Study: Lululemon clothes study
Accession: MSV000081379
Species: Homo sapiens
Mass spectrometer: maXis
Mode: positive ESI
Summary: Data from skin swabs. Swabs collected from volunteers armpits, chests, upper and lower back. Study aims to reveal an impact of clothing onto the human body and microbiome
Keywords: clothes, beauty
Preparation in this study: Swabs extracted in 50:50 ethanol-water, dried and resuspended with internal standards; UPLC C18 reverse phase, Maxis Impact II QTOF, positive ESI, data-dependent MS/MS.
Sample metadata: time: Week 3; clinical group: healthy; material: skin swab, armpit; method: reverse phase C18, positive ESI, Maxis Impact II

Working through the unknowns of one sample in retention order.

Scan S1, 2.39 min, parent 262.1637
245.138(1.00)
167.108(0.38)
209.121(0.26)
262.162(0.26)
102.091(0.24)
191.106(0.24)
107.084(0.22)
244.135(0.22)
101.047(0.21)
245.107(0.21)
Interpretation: Ranked ion formulas (unconfirmed): C12H24NO5+ 0.67. Under C12H24NO5+: assigned ions: 245.138 C12H21O5+, 191.106 C12H15O2+, 167.108 C10H15O2+, 107.084 C8H11+. Precursor loses NH3 to 245.138.

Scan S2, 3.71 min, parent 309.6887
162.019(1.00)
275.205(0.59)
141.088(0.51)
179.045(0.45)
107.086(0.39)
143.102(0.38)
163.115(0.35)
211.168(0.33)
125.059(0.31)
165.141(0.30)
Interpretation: Fragments with one fitting formula: 107.086 C8H11+.

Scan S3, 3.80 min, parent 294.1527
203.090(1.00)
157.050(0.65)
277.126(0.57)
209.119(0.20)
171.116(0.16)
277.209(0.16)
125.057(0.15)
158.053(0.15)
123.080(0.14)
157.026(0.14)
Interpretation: Ion formula probably C12H24NO7+. A better scan would help confirm this.

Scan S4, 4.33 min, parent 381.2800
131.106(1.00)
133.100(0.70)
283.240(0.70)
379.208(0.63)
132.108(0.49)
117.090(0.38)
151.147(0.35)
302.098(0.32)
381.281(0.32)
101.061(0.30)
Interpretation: Ranked ion formulas (unconfirmed): C26H37O2+ 0.40.

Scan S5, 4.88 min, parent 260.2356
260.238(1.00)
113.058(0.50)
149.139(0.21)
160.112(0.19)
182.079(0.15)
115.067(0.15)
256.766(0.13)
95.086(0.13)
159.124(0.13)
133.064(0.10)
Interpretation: Fragments with one fitting formula: 95.086 C7H11+.

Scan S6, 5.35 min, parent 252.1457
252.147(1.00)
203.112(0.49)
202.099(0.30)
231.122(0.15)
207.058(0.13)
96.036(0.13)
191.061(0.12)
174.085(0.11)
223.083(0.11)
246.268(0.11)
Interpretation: Unassigned.

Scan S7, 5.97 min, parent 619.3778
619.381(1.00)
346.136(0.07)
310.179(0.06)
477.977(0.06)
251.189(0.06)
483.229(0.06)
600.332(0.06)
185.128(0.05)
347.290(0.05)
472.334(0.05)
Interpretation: Ion formula probably C30H60KO10+. This ion alone may not settle the call.

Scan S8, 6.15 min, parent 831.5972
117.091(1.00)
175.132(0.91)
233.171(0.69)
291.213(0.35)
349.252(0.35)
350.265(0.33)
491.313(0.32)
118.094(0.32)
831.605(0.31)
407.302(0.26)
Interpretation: Composition C42H87O15+; not identified further. A better scan would help confirm this.

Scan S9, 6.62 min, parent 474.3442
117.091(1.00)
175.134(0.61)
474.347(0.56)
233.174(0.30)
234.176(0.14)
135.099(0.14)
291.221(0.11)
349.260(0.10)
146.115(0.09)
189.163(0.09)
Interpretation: No annotation.

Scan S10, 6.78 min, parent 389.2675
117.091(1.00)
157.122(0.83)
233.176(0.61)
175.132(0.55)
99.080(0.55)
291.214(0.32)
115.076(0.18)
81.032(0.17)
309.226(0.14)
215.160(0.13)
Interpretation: Ranked ion formulas (unconfirmed): C19H37N2O6+ 0.19.

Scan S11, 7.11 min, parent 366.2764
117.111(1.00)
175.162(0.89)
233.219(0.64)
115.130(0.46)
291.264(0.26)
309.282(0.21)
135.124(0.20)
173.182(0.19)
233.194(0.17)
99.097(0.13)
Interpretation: No annotation.

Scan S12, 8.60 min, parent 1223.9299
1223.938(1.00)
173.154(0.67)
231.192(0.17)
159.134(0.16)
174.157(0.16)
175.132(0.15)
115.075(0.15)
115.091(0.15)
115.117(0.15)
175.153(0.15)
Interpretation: Not annotated.
